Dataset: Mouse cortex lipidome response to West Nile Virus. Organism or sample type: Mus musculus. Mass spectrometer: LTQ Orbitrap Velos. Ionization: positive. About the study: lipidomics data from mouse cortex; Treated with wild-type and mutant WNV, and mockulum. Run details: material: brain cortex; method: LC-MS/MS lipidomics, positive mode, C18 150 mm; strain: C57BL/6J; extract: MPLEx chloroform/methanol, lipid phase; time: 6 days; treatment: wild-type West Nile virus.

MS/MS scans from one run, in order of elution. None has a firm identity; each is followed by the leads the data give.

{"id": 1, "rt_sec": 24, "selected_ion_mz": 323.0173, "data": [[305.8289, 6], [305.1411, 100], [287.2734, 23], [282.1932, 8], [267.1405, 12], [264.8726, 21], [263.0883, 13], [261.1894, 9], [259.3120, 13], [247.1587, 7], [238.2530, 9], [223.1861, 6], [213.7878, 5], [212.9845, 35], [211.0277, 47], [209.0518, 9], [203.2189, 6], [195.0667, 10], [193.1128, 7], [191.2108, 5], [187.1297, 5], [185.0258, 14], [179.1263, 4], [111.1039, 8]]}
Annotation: Reads as inorganic or metal-containing ion. This scan alone may not settle the call.

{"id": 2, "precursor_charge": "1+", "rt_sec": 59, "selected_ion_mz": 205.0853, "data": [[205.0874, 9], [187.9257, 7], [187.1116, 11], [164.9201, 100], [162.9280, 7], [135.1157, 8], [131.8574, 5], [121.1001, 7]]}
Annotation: Reads as inorganic or metal-containing ion.

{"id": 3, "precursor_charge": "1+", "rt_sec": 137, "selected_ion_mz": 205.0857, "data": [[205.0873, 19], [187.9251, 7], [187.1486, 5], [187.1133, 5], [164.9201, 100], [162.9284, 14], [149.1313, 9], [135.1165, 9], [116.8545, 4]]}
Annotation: Reads as inorganic or metal-containing ion.

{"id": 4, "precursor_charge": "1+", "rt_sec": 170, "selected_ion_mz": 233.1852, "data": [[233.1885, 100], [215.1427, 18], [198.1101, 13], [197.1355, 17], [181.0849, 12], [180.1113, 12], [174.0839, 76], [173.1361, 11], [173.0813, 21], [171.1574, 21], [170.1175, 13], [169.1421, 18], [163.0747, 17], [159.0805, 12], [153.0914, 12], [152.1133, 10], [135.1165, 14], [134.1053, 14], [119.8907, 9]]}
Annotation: Not annotated.

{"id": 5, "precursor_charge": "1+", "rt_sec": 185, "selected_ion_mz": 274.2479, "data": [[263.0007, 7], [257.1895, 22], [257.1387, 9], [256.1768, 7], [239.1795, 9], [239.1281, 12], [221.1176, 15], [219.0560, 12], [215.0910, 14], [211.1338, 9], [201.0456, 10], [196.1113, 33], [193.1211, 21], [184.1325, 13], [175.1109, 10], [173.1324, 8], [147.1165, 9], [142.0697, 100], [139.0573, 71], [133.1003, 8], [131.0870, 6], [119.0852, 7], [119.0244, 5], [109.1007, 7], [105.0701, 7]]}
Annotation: No annotation.

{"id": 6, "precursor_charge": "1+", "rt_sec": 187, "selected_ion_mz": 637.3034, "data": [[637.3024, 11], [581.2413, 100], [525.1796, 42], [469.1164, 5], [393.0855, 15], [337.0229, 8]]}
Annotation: Tentatively CC(C)(C)c1ccc(OP2(=O)OCC3(CO2)COP(=O)(Oc2ccc(C(C)(C)C)cc2C(C)(C)C)OC3)c(C(C)(C)C)c1 (C33H50O8P2, [M+H]+). This scan alone may not settle the call.
Candidates for C33H50O8P2 [M+H]+, with the chance of each: CC(C)(C)c1ccc(OP2(=O)OCC3(CO2)COP(=O)(Oc2ccc(C(C)(C)C)cc2C(C)(C)C)OC3)c(C(C)(C)C)c1, p=56%; not listed, p=44%

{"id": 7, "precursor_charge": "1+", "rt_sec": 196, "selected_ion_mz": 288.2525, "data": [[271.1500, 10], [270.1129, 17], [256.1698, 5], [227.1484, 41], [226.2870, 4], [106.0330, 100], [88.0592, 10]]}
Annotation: Best ion formula, uncertain: C16H34NO3+. Some main peaks are unassigned, so the spectrum may be mixed.

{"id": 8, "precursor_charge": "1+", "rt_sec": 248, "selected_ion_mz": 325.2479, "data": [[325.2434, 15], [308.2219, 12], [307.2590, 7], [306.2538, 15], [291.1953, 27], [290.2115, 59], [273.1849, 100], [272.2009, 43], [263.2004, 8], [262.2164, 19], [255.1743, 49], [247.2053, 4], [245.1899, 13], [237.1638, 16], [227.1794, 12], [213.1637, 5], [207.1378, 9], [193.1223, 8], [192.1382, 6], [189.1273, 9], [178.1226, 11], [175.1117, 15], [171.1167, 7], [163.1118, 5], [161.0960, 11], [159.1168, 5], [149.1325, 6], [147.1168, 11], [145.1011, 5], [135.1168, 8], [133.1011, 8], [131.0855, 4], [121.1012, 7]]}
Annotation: Best ion formula, uncertain: C18H33N2O3+. The call may need more than this one scan.
